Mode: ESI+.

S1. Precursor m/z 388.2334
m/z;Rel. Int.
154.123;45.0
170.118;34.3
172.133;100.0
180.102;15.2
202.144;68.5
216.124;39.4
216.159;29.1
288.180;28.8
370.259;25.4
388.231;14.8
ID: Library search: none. Formula candidates: C19H34NO7+, score 0.80. Assuming C19H34NO7+: peaks explained: 288.180 C14H26NO5+, 216.159 C11H22NO3+, 216.124 C10H18NO4+, 202.144 C10H20NO3+, 180.102 C10H14NO2+, 172.133 C9H18NO2+, 170.118 C9H16NO2+, 154.123 C9H16NO+. tR 2.2 min.

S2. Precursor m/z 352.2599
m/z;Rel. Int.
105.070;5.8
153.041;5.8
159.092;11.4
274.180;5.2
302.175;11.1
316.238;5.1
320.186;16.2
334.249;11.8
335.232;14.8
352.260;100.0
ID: Best ion formula, uncertain: C19H34N3O3+. Confidence 0.59. tR 2.3 min.
Annotated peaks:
105.070: C8H9+
159.092: C10H11N2+ (C9H23NO3 lost)
274.180: C17H24NO2+ (C2H10N2O lost)
316.238: C19H30N3O+ (2 H2O lost)
334.249: C19H32N3O2+ (H2O lost)
335.232: C19H31N2O3+ (NH3 lost)
352.260: C19H34N3O3+ (precursor)

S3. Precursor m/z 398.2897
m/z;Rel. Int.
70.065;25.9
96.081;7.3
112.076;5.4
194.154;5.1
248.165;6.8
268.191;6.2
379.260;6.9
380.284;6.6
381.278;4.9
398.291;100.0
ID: Best ion formula, uncertain: C22H40NO5+. Confidence 0.74. tR 2.6 min.
Annotated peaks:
70.065: C4H8N+
96.081: C6H10N+
112.076: C6H10NO+
194.154: C12H20NO+
268.191: C15H26NO3+ (C7H14O2 lost)
398.291: C22H40NO5+ (precursor)

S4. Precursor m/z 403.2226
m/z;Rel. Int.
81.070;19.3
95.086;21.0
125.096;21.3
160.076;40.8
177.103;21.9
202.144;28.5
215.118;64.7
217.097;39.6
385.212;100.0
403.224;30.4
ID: Ion C22H31N2O5+, likely [M+H]+ of C22H30N2O5; structure open. Confidence 0.84. tR 2.5 min.
Annotated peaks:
81.070: C6H9+
95.086: C7H11+
125.096: C8H13O+
160.076: C10H10NO+
177.103: C10H13N2O+
202.144: C10H20NO3+
215.118: C13H15N2O+ (C9H16O4 lost)
217.097: C12H13N2O2+ (C10H18O3 lost)
385.212: C22H29N2O4+ (H2O lost)
403.224: C22H31N2O5+ (precursor)

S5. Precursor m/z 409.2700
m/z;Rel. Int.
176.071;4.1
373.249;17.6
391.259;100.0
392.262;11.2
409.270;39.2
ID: Best ion formula, uncertain: C22H37N2O5+. Confidence 0.59. tR 2.5 min.
Annotated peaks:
176.071: C10H10NO2+
373.249: C22H33N2O3+ (2 H2O lost)
391.259: C22H35N2O4+ (H2O lost)
409.270: C22H37N2O5+ (precursor)

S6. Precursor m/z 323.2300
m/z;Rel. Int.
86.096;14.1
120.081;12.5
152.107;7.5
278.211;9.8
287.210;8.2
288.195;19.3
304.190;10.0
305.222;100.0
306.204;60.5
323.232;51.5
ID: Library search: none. Formula candidates: C16H32N2NaO3+, score 0.21. Neutral losses: NH3 to 306.204. By mass alone: 120.081 C8H10N+, 86.096 C5H12N+. tR 2.5 min.

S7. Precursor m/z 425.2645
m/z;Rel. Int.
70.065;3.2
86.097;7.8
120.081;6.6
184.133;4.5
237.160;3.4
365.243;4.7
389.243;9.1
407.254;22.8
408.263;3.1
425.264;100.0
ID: Best ion formula, uncertain: C22H37N2O6+. Confidence 0.81. tR 2.5 min.
Annotated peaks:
70.065: C4H8N+
86.097: C5H12N+
120.081: C8H10N+
184.133: C10H18NO2+
237.160: C13H21N2O2+ (C9H16O4 lost)
365.243: C20H33N2O4+ (C2H4O2 lost)
389.243: C22H33N2O4+ (2 H2O lost)
407.254: C22H35N2O5+ (H2O lost)
408.263: C22H36N2O5+•
425.264: C22H37N2O6+ (precursor)

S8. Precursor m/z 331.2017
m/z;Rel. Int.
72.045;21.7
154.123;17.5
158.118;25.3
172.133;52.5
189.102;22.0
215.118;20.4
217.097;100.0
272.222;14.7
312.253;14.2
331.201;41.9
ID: Best ion formula, uncertain: C19H27N2O3+. Confidence 0.59. tR 2.2 min.
Annotated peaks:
72.045: C3H6NO+
154.123: C9H16NO+ (C10H11NO2 lost)
158.118: C8H16NO2+ (C11H11NO lost)
172.133: C9H18NO2+ (C10H9NO lost)
189.102: C11H13N2O+ (C8H14O2 lost)
215.118: C13H15N2O+ (C6H12O2 lost)
217.097: C12H13N2O2+ (C7H14O lost)
331.201: C19H27N2O3+ (precursor)

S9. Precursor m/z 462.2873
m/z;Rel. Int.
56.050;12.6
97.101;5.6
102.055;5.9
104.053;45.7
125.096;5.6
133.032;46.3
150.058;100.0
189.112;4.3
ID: Best ion formula, uncertain: C23H44NO6S+. Confidence 0.72. tR 2.5 min.
Annotated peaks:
56.050: C3H6N+
97.101: C7H13+
102.055: C4H8NO2+
104.053: C4H10NS+
125.096: C8H13O+
133.032: C5H9O2S+
150.058: C5H12NO2S+
189.112: C9H17O4+

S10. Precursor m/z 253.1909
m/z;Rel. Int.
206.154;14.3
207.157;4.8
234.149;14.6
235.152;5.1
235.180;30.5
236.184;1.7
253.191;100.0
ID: Best ion formula, uncertain: C14H25N2O2+. Confidence 0.51. tR 2.2 min.
Annotated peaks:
206.154: C13H20NO+ (CH5NO lost)
235.180: C14H23N2O+ (H2O lost)
253.191: C14H25N2O2+ (precursor)

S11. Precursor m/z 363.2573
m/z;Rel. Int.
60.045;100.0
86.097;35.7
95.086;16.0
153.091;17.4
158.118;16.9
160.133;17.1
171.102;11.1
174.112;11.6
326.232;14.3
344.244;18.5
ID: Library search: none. Formula: undetermined. By mass alone: 158.118 C8H16NO2+, 95.086 C7H11+, 86.097 C5H12N+, 60.045 C2H6NO+. tR 2.2 min.

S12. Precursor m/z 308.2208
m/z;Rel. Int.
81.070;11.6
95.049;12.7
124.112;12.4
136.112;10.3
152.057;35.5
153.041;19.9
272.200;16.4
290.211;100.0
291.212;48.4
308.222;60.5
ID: Best ion formula, uncertain: C18H30NO3+. Confidence 0.87. tR 2.2 min.
Candidates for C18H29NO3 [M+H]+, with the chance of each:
O=C(O)CC1(CN2CC3(CCCCC3)CC2=O)CCCCC1: 0.10
other: 0.90
Annotated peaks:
81.070: C6H9+
95.049: C6H7O+
124.112: C8H14N+ (C10H16O3 lost)
136.112: C9H14N+ (C9H16O3 lost)
272.200: C18H26NO+ (2 H2O lost)
290.211: C18H28NO2+ (H2O lost)
308.222: C18H30NO3+ (precursor)

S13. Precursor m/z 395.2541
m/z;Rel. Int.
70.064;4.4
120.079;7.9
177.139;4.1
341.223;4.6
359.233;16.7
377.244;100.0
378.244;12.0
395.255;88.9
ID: Best ion formula, uncertain: C21H35N2O5+. Confidence 0.82. tR 2.4 min.
Annotated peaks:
177.139: C11H17N2+
341.223: C21H29N2O2+ (3 H2O lost)
359.233: C21H31N2O3+ (2 H2O lost)
377.244: C21H33N2O4+ (H2O lost)
395.255: C21H35N2O5+ (precursor)

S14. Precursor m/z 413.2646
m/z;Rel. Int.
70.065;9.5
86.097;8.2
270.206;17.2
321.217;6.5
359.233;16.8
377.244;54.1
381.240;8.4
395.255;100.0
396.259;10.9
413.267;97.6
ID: Best ion formula, uncertain: C21H37N2O6+. Confidence 0.83. tR 2.3 min.
Annotated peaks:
70.065: C4H8N+
86.097: C5H12N+
270.206: C15H28NO3+ (C6H9NO3 lost)
321.217: C18H29N2O3+ (C3H8O3 lost)
359.233: C21H31N2O3+ (3 H2O lost)
377.244: C21H33N2O4+ (2 H2O lost)
381.240: C20H33N2O5+ (CH4O lost)
395.255: C21H35N2O5+ (H2O lost)
413.267: C21H37N2O6+ (precursor)

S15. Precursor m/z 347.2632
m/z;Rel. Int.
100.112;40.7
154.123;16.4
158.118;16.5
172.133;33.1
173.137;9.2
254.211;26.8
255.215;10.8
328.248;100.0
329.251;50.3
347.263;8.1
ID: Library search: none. Formula: undetermined. By mass alone: 100.112 C6H14N+. tR 2.2 min.

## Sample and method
Source given for the study: environmental samples
MS platform: Q Exactive
Preparation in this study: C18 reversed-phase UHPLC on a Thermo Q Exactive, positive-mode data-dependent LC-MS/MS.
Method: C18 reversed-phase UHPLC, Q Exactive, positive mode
Study: EMP 500 Metabolomics
